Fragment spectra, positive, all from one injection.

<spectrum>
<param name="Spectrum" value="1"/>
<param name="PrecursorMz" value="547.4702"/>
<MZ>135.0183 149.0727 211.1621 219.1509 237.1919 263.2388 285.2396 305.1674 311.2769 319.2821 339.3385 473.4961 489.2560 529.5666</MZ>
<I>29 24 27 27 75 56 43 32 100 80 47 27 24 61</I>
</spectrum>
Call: Ion formula C35H63O4+; adduct and structure open. A better scan would help confirm this. Some main peaks are unassigned, so the spectrum may be mixed. tR 69.9 min.

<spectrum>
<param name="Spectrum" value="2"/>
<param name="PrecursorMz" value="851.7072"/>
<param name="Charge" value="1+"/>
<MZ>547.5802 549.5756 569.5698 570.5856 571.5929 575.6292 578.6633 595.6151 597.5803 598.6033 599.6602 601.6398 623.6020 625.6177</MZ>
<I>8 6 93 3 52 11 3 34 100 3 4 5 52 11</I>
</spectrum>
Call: Ion formula C53H96NaO6+; adduct and structure open. A better scan would help confirm this. tR 69.9 min.

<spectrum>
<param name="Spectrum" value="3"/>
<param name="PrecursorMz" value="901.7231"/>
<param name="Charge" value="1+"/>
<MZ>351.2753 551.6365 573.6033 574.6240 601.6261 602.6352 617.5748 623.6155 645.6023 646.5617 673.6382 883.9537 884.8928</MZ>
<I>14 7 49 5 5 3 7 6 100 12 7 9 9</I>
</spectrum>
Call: Best ion formula, uncertain: C57H98NaO6+. tR 70.2 min.
Peak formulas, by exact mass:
351.2753 C18H39O6+
617.5748 C37H77O6+
623.6155 C44H79O+
645.6023 C39H81O6+

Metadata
Source: Homo sapiens
Acquired on: LTQ Orbitrap Velos
Study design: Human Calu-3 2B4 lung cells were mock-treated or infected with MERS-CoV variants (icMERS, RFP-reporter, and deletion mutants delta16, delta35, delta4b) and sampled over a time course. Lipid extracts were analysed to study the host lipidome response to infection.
This injection: method: lipidomics, positive mode; material: Calu-3 2B4 cells; time: 12 hours; treatment: MERS-CoV expressing RFP infection
Dataset: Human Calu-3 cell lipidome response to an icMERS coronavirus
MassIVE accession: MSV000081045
